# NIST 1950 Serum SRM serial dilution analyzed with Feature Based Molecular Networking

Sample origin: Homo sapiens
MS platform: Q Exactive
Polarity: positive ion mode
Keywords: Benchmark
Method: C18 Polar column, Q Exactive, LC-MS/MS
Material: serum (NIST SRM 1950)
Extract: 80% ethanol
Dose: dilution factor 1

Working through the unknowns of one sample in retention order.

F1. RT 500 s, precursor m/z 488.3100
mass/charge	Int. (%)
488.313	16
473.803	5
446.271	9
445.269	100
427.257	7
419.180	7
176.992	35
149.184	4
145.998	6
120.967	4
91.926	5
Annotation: Likely the lipid LPE O-18:1 (C23H48NO6P, [M+Na]+).
Fragment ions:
- m/z 488.313 precursor
- m/z 445.269 C21H43NaO6P+
- m/z 427.257 C21H41NaO5P+
- m/z 176.992 C3H7NaO5P+
- m/z 145.998 C2H6NNaO3P+

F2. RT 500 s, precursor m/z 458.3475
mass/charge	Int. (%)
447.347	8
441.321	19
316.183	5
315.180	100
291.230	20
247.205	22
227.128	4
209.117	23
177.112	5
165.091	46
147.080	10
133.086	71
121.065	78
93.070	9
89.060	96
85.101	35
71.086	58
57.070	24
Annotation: [M+NH4]+ of C25H44O6; a weak lead is CCCCCCCCCc1ccc(OCCOCCOCCOCCOCCO)cc1 or something close to it. Likely class: Benzene and substituted derivatives.
Structure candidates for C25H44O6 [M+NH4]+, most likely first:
- CCCCCCC(C)(C)c1ccc(OCCOCCOCCOCCOCCO)cc1 0.28
- CCCCCCCCCc1ccc(OCCOCCOCCOCCOCCO)cc1 0.14
- not listed 0.58
Fragment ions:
- m/z 441.321 C25H45O6+
- m/z 315.180 C16H27O6+
- m/z 247.205 C17H27O+
- m/z 227.128 C12H19O4+
- m/z 209.117 C12H17O3+
- m/z 165.091 C10H13O2+
- m/z 147.080 C10H11O+
- m/z 121.065 C8H9O+
- m/z 93.070 C7H9+
- m/z 85.101 C6H13+
- m/z 71.086 C5H11+
- m/z 57.070 C4H9+

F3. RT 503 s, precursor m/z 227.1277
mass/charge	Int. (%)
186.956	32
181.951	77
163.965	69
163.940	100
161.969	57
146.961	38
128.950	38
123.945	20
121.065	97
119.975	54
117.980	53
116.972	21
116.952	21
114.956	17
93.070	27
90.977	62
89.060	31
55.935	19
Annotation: Ion formula probably C12H19O4+. The call may need more than this one scan. Some main peaks are unassigned, so the spectrum may be mixed.

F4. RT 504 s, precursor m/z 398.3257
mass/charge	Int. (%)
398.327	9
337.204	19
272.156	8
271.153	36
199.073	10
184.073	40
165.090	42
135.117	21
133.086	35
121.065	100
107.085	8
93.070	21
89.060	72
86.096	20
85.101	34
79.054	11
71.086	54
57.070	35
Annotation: By mass alone: 135.117 C10H15+, 133.086 C6H13O3+, 121.065 C8H9O+, 107.085 C8H11+, 93.070 C7H9+, 89.060 C4H9O2+, 86.096 C5H12N+, 85.101 C6H13+, 79.054 C6H7+, 71.086 C5H11+, 57.070 C4H9+. No formula scored well. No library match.

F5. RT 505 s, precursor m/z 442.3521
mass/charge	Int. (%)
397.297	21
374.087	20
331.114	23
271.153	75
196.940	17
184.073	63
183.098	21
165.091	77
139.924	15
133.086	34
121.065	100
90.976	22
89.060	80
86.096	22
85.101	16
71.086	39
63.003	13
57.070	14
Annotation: Tentative formulas, best first: C25H48NO5+, score 0.78. Assuming C25H48NO5+: fragments: 271.153 C14H23O5+, 165.091 C10H13O2+, 121.065 C8H9O+, 86.096 C5H12N+, 85.101 C6H13+, 71.086 C5H11+, 57.070 C4H9+. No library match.

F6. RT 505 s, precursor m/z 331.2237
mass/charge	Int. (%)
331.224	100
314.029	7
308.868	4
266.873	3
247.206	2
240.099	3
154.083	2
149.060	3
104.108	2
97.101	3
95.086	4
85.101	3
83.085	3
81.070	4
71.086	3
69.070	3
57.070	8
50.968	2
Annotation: By mass alone: 104.108 C5H14NO+, 97.101 C7H13+, 95.086 C7H11+, 85.101 C6H13+, 83.085 C6H11+, 81.070 C6H9+, 71.086 C5H11+, 69.070 C5H9+, 57.070 C4H9+. No formula scored well. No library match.

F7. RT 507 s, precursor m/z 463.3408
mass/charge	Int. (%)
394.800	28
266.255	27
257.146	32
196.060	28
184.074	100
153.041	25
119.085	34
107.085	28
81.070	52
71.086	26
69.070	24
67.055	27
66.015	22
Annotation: By mass alone: 119.085 C9H11+, 107.085 C8H11+, 81.070 C6H9+, 71.086 C5H11+, 69.070 C5H9+, 67.055 C5H7+. No formula scored well. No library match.

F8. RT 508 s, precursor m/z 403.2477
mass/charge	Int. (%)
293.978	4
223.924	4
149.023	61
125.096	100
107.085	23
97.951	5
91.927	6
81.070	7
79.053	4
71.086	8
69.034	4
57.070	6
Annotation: C24H35O5+; most likely C24H34O5 as [M+H]+. No structure assigned. Likely class: Benzene and substituted derivatives.
Fragment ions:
- m/z 149.023 C8H5O3+
- m/z 125.096 C8H13O+
- m/z 107.085 C8H11+
- m/z 81.070 C6H9+
- m/z 71.086 C5H11+
- m/z 57.070 C4H9+

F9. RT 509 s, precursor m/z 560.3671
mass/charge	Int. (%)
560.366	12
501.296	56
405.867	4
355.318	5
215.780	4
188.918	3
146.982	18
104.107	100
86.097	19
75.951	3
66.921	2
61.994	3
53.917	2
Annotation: Likely the lipid LPC 19:0 (C27H56NO7P, [M+Na]+).
Fragment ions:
- m/z 560.366 precursor
- m/z 501.296 C24H47NaO7P+
- m/z 146.982 C2H5NaO4P+
- m/z 104.107 C5H14NO+
- m/z 86.097 C5H12N+

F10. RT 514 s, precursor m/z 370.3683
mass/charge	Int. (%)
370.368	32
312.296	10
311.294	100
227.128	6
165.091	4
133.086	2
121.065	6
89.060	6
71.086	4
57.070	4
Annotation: Likely Choline stearate, CCCCCCCCCCCCCCCCCC(=O)OCC[N+](C)(C)C or a close isomer (C23H48NO2, [M]+). Likely class: Organonitrogen compounds.
Structure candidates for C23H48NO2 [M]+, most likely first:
- Choline stearate, CCCCCCCCCCCCCCCCCC(=O)OCC[N+](C)(C)C 0.78
- not listed 0.22
Fragment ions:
- m/z 370.368 precursor
- m/z 311.294 C20H39O2+

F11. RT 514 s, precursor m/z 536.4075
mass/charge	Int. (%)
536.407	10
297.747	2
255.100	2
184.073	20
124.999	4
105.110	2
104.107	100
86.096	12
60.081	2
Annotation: Likely the lipid LPC O-20:1 (C28H58NO6P, [M+H]+).
Fragment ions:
- m/z 536.407 precursor
- m/z 184.073 C5H15NO4P+
- m/z 104.107 C5H14NO+
- m/z 86.096 C5H12N+

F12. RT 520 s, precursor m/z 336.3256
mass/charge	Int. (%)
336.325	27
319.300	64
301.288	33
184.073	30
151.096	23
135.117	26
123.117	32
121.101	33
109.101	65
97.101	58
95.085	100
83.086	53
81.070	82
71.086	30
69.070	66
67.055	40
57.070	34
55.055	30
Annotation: A weak lead: FA 22:2 amide, C22H41NO, [M+H]+.
Fragment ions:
- m/z 336.325 precursor
- m/z 319.300 C22H39O+
- m/z 301.288 C22H37+
- m/z 135.117 C10H15+
- m/z 123.117 C9H15+
- m/z 121.101 C9H13+
- m/z 109.101 C8H13+
- m/z 97.101 C7H13+
- m/z 95.085 C7H11+
- m/z 83.086 C6H11+
- m/z 81.070 C6H9+
- m/z 71.086 C5H11+
- m/z 69.070 C5H9+
- m/z 67.055 C5H7+
- m/z 57.070 C4H9+
- m/z 55.055 C4H7+

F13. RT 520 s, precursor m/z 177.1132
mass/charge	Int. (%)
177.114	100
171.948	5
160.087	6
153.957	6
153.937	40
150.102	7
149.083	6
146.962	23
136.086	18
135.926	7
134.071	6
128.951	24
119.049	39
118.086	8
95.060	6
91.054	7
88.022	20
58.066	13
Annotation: Ion formula C9H13N4+; adduct and structure open. Another ion of the same compound would help confirm this.

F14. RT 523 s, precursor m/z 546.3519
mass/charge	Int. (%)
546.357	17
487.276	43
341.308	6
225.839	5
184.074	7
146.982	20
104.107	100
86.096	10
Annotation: C26H54NNaO7P+; most likely C26H54NO7P as [M+Na]+. No structure assigned. Likely class: Glycerophospholipids.
Fragment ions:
- m/z 546.357 precursor
- m/z 146.982 C2H5NaO4P+
- m/z 104.107 C5H14NO+
- m/z 86.096 C5H12N+

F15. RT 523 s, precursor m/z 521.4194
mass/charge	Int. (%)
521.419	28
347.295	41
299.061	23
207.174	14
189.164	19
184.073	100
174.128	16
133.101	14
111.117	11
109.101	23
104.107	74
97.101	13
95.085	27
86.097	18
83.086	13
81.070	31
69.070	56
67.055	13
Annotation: By mass alone: 174.128 C12H16N+, 133.101 C10H13+, 111.117 C8H15+, 109.101 C8H13+, 104.107 C5H14NO+, 97.101 C7H13+, 95.085 C7H11+, 86.097 C5H12N+, 83.086 C6H11+, 81.070 C6H9+, 69.070 C5H9+, 67.055 C5H7+. No formula scored well. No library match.
